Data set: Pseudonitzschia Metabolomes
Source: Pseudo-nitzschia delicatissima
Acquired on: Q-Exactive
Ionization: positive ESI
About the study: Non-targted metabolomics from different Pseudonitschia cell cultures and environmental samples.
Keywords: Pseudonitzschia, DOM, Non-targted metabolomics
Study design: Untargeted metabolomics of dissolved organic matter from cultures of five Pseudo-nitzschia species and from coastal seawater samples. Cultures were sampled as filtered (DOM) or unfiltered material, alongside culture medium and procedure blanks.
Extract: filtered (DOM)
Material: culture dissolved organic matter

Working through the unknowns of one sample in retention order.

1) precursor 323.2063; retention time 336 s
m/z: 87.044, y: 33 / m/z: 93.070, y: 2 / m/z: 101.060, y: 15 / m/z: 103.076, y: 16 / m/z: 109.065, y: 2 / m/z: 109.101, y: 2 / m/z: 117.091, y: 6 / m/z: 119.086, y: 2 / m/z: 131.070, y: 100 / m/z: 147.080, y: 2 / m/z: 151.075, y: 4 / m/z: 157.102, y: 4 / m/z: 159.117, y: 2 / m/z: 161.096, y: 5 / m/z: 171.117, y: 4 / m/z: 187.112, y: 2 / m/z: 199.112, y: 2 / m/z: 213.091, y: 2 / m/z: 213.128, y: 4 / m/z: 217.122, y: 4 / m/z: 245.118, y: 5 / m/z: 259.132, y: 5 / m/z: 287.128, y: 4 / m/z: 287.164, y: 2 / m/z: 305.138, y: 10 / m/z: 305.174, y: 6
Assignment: Best ion formula, uncertain: C15H31O7+. This ion alone may not settle the call.
Fragment ions: m/z 87.044 C4H7O2+ | m/z 101.060 C5H9O2+ | m/z 103.076 C5H11O2+ | m/z 117.091 C6H13O2+ | m/z 131.070 C6H11O3+ | m/z 151.075 C9H11O2+ | m/z 157.102 C12H13+ | m/z 161.096 C11H13O+ | m/z 171.117 C13H15+

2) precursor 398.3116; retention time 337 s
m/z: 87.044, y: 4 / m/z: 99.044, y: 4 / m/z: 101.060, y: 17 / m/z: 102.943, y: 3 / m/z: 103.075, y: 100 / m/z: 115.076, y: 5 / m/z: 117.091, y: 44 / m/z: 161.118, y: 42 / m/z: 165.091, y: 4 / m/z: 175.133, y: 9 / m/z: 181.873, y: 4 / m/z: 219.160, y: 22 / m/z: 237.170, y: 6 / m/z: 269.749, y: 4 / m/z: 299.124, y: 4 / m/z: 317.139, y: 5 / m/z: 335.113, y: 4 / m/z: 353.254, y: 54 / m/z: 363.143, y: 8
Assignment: C19H44NO7+; most likely C19H40O7 as [M+NH4]+. No structure assigned. Likely class: Organooxygen compounds.
Fragment ions: m/z 87.044 C4H7O2+ | m/z 101.060 C5H9O2+ | m/z 103.075 C5H11O2+ | m/z 115.076 C6H11O2+ | m/z 117.091 C6H13O2+ | m/z 161.118 C8H17O3+ | m/z 165.091 C10H13O2+ | m/z 175.133 C9H19O3+ | m/z 237.170 C11H25O5+ | m/z 353.254 C17H37O7+

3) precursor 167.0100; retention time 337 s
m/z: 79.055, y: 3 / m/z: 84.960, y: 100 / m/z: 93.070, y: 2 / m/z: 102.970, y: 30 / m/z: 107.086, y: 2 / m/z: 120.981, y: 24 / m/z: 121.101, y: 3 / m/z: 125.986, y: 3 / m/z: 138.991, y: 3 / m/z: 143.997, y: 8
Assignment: Likely calcium adduct ion: CaC3H8N2O2Na+.

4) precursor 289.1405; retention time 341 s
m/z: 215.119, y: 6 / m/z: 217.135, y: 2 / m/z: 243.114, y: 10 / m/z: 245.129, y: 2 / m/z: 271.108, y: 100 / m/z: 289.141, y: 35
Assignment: Composition C15H22NaO4+; not identified further. This ion alone may not settle the call. Some main peaks are unassigned, so the spectrum may be mixed.

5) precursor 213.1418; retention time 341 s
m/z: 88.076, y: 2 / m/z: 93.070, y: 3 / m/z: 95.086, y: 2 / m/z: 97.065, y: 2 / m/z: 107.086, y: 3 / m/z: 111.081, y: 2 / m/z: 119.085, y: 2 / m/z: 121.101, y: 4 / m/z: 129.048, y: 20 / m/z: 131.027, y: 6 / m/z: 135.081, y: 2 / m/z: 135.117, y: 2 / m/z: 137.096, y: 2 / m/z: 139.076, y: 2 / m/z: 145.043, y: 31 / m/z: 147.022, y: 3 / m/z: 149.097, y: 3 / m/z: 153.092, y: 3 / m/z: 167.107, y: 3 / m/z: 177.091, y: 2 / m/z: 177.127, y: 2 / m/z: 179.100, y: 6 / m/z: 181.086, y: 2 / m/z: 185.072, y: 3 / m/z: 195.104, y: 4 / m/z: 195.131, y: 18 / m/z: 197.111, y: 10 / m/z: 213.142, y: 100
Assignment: Neutral losses: H2O to 195.131. Fragments with one fitting formula: 135.117 C10H15+, 121.101 C9H13+, 107.086 C8H11+, 95.086 C7H11+, 93.070 C7H9+.

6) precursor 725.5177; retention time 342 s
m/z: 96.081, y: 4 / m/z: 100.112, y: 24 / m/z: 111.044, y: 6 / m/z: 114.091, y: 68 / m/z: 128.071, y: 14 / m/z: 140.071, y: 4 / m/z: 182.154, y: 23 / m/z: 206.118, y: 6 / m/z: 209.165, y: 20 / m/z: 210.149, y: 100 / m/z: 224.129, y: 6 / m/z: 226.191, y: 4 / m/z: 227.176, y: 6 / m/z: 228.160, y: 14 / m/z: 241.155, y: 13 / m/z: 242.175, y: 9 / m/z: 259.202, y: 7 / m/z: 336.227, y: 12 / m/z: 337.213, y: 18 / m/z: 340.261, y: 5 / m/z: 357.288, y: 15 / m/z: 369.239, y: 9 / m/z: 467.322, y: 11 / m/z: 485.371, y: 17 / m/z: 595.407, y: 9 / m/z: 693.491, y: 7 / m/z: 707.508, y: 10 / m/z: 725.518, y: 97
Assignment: Fragments with one fitting formula: 128.071 C6H10NO2+, 114.091 C6H12NO+, 111.044 C6H7O2+, 100.112 C6H14N+.

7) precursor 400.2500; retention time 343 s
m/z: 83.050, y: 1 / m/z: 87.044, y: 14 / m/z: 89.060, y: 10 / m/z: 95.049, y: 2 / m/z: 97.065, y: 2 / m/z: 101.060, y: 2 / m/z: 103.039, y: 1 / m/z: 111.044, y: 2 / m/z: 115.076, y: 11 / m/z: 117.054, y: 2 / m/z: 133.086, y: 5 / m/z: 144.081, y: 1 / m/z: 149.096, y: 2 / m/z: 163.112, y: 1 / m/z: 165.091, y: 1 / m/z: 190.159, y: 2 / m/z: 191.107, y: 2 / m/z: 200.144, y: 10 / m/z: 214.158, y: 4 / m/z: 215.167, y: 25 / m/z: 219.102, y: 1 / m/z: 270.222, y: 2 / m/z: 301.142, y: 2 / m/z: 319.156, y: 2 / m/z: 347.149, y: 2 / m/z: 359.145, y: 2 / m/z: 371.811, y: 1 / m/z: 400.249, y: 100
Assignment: Best ion formula, uncertain: C24H34NO4+. A better scan would help confirm this.
Fragment ions: m/z 83.050 C5H7O+ | m/z 87.044 C4H7O2+ | m/z 95.049 C6H7O+ | m/z 97.065 C6H9O+ | m/z 101.060 C5H9O2+ | m/z 103.039 C4H7O3+ | m/z 111.044 C6H7O2+ | m/z 115.076 C6H11O2+ | m/z 117.054 C5H9O3+ | m/z 144.081 C10H10N+ | m/z 149.096 C10H13O+ | m/z 163.112 C11H15O+ | m/z 165.091 C10H13O2+ | m/z 190.159 C13H20N+ | m/z 191.107 C12H15O2+ | m/z 200.144 C14H18N+ | m/z 214.158 C15H20N+ | m/z 215.167 C15H21N+• | m/z 219.102 C13H15O3+ | m/z 270.222 C19H28N+ | m/z 400.249 precursor

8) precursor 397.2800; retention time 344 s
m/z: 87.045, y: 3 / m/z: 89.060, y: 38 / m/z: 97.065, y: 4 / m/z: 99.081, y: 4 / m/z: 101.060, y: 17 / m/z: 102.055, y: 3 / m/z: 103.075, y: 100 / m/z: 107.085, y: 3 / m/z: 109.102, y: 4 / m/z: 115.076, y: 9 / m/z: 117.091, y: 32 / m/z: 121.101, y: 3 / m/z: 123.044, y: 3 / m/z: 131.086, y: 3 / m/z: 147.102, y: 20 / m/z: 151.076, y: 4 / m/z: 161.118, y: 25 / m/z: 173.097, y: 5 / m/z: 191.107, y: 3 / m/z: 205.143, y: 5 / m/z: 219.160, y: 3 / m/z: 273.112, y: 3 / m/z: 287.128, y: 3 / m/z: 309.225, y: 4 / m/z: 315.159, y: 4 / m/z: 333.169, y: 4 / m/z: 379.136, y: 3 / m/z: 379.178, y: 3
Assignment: C19H41O8+; most likely C19H40O8 as [M+H]+. No structure assigned. Likely class: Organooxygen compounds.
Fragment ions: m/z 89.060 C4H9O2+ | m/z 97.065 C6H9O+ | m/z 101.060 C5H9O2+ | m/z 103.075 C5H11O2+ | m/z 115.076 C6H11O2+ | m/z 117.091 C6H13O2+ | m/z 147.102 C7H15O3+ | m/z 161.118 C8H17O3+ | m/z 173.097 C12H13O+ | m/z 205.143 C10H21O4+

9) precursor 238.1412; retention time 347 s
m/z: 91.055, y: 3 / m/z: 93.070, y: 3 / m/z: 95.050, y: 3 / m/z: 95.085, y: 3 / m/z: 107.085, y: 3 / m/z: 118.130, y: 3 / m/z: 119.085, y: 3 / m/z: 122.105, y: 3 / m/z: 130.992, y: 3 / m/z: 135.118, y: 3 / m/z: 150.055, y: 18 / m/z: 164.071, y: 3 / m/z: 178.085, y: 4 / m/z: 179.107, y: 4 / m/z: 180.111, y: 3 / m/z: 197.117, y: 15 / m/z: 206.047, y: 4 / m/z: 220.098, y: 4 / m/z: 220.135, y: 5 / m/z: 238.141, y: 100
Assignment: Composition C11H21NNaO3+; not identified further. This ion alone may not settle the call.

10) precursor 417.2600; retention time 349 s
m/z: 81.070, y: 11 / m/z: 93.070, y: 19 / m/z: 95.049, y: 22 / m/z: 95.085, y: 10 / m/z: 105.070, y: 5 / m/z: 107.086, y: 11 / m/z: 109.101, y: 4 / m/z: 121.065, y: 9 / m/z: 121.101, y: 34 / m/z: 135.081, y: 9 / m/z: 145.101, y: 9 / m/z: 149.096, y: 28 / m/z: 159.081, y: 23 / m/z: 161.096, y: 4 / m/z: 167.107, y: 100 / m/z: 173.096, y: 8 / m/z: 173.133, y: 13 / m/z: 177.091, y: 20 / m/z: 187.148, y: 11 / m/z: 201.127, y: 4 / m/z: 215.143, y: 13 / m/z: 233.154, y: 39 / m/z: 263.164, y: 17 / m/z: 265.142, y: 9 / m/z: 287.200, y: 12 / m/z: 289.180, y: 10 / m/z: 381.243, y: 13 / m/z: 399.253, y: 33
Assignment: Fragments with one fitting formula: 173.133 C13H17+, 167.107 C10H15O2+, 149.096 C10H13O+, 145.101 C11H13+, 135.081 C9H11O+, 121.101 C9H13+, 121.065 C8H9O+, 107.086 C8H11+, 95.085 C7H11+, 95.049 C6H7O+, 93.070 C7H9+, 81.070 C6H9+. Ranked ion formulas (unconfirmed): C23H38NaO5+ (89% of fragment height).

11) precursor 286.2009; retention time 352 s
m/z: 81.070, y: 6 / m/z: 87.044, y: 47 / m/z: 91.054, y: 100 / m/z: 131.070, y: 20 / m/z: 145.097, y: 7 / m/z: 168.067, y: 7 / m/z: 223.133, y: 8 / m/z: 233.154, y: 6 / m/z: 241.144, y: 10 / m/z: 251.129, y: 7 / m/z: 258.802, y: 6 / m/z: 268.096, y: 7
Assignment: Best ion formula, uncertain: C15H28NO4+.
Fragment ions: m/z 81.070 C6H9+ | m/z 87.044 C4H7O2+ | m/z 91.054 C7H7+ | m/z 131.070 C6H11O3+ | m/z 223.133 C13H19O3+ | m/z 233.154 C15H21O2+ | m/z 241.144 C13H21O4+

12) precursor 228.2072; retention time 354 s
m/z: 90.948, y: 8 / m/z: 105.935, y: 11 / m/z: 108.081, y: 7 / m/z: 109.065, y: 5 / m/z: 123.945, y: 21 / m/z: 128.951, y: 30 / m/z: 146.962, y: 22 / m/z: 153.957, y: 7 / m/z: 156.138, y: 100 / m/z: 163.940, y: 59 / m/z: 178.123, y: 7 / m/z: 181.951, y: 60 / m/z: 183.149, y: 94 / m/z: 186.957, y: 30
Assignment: Best ion formula, uncertain: C12H26N3O+. A better scan would help confirm this.

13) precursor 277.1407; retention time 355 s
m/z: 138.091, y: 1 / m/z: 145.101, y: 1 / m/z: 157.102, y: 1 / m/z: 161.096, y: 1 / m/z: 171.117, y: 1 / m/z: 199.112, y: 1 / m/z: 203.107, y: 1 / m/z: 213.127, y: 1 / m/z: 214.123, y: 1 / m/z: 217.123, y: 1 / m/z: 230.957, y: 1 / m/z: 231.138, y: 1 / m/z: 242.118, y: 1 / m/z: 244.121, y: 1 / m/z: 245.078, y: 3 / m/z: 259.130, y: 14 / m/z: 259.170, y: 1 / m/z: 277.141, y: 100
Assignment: C14H22NaO4+; most likely C14H22O4 as [M+Na]+. No structure assigned.
Fragment ions: m/z 145.101 C11H13+ | m/z 157.102 C12H13+ | m/z 161.096 C11H13O+ | m/z 171.117 C13H15+ | m/z 203.107 C13H15O2+ | m/z 217.123 C14H17O2+ | m/z 259.130 C14H20NaO3+ | m/z 277.141 precursor

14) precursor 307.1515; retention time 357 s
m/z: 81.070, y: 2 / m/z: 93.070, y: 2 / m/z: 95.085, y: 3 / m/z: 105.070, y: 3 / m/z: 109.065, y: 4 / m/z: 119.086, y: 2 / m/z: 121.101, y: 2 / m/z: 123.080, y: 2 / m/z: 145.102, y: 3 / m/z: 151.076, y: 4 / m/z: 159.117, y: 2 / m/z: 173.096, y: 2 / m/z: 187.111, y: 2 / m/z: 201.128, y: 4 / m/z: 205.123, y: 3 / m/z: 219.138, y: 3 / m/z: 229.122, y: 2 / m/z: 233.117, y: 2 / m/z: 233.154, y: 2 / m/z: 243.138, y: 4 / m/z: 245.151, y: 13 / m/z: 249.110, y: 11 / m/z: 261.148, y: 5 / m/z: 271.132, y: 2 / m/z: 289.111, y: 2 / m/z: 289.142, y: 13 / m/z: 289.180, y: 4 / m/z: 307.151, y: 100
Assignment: Best ion formula, uncertain: C15H24NaO5+.
Fragment ions: m/z 81.070 C6H9+ | m/z 93.070 C7H9+ | m/z 95.085 C7H11+ | m/z 105.070 C8H9+ | m/z 109.065 C7H9O+ | m/z 119.086 C9H11+ | m/z 121.101 C9H13+ | m/z 123.080 C8H11O+ | m/z 145.102 C11H13+ | m/z 151.076 C9H11O2+ | m/z 159.117 C12H15+ | m/z 173.096 C12H13O+ | m/z 187.111 C13H15O+ | m/z 201.128 C14H17O+ | m/z 205.123 C13H17O2+ | m/z 219.138 C14H19O2+ | m/z 229.122 C15H17O2+ | m/z 233.117 C14H17O3+ | m/z 233.154 C15H21O2+ | m/z 245.151 C14H22NaO2+ | m/z 249.110 C12H18NaO4+ | m/z 289.142 C15H22NaO4+ | m/z 307.151 precursor

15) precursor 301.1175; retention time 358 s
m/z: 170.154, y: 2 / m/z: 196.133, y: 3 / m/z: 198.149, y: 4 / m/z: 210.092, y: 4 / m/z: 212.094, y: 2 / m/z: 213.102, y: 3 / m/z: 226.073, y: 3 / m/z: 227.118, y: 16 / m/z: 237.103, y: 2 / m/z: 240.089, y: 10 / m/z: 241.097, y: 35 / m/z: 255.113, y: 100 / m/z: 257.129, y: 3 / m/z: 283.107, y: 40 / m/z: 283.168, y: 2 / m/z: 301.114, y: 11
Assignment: C16H17N2O4+; most likely C16H16N2O4 as [M+H]+. No structure assigned.
Possible structures for C16H16N2O4 [M+H]+ (probability): C=CC1=C(C)C(=CC2=C(C)C(=CCC(=O)O)C(=O)N2)NC1=O (in silico) (5%) | C=CC1=C(C)C(=O)NC1=CC1=C(C)C(=CCC(=O)O)C(=O)N1 (in silico) (5%) | other (90%)
Fragment ions: m/z 210.092 C14H12NO+ | m/z 227.118 C14H15N2O+ | m/z 241.097 C14H13N2O2+ | m/z 255.113 C15H15N2O2+ | m/z 283.107 C16H15N2O3+

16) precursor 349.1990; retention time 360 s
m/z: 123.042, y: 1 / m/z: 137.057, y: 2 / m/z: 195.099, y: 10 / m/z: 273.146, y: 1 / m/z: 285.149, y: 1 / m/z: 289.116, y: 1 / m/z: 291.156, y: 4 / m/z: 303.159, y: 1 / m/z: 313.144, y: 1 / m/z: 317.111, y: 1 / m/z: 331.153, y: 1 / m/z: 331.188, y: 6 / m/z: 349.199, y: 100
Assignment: Neutral losses: H2O to 331.188. Ranked ion formulas (unconfirmed): C18H30NaO5+ (68% of fragment height).

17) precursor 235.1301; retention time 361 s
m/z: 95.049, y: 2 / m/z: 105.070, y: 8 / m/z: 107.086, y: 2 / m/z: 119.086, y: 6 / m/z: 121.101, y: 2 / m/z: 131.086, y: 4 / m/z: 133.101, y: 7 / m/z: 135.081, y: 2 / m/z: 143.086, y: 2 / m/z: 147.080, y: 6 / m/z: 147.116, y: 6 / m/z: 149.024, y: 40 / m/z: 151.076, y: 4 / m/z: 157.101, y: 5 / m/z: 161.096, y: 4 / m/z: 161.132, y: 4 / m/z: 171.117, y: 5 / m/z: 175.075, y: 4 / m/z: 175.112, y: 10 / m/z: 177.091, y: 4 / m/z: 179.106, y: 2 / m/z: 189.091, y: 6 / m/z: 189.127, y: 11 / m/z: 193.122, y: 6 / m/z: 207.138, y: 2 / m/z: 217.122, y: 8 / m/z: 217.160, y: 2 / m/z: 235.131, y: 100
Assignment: Best ion formula, uncertain: C12H20NaO3+. This spectrum alone may not be enough to confirm it.

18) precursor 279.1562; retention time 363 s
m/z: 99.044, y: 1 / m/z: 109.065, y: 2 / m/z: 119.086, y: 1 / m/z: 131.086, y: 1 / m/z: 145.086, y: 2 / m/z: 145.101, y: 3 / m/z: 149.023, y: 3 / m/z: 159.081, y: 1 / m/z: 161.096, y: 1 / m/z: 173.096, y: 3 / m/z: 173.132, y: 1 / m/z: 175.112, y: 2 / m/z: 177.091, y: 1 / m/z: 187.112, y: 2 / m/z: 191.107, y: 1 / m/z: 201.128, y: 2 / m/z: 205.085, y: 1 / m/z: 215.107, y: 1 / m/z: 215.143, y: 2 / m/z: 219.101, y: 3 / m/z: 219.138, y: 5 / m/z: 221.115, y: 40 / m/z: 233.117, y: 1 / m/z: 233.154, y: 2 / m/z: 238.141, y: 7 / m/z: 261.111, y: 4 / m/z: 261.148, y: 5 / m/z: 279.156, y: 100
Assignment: Best ion formula, uncertain: C14H24NaO4+.
Fragment ions: m/z 109.065 C7H9O+ | m/z 145.086 C7H13O3+ | m/z 145.101 C11H13+ | m/z 173.096 C12H13O+ | m/z 175.112 C12H15O+ | m/z 187.112 C13H15O+ | m/z 201.128 C14H17O+ | m/z 219.138 C14H19O2+ | m/z 221.115 C11H18NaO3+ | m/z 279.156 precursor

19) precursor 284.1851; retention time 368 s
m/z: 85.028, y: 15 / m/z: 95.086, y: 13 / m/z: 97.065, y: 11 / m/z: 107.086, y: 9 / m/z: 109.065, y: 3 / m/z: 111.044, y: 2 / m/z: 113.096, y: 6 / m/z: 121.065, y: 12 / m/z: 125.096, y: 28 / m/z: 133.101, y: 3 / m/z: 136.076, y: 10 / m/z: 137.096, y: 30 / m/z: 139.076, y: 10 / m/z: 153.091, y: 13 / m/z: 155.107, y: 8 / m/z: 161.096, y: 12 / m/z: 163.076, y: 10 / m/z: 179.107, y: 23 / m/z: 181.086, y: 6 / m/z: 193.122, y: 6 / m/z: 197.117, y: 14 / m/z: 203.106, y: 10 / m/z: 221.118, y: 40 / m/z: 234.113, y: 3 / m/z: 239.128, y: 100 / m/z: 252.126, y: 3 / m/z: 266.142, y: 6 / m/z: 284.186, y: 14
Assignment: Best ion formula, uncertain: C15H26NO4+. A better scan would help confirm this.
Fragment ions: m/z 85.028 C4H5O2+ | m/z 95.086 C7H11+ | m/z 97.065 C6H9O+ | m/z 107.086 C8H11+ | m/z 113.096 C7H13O+ | m/z 121.065 C8H9O+ | m/z 125.096 C8H13O+ | m/z 137.096 C9H13O+ | m/z 139.076 C8H11O2+ | m/z 153.091 C9H13O2+ | m/z 155.107 C9H15O2+ | m/z 179.107 C11H15O2+ | m/z 181.086 C10H13O3+ | m/z 193.122 C12H17O2+ | m/z 197.117 C11H17O3+ | m/z 203.106 C13H15O2+ | m/z 221.118 C13H17O3+ | m/z 239.128 C13H19O4+ | m/z 284.186 precursor
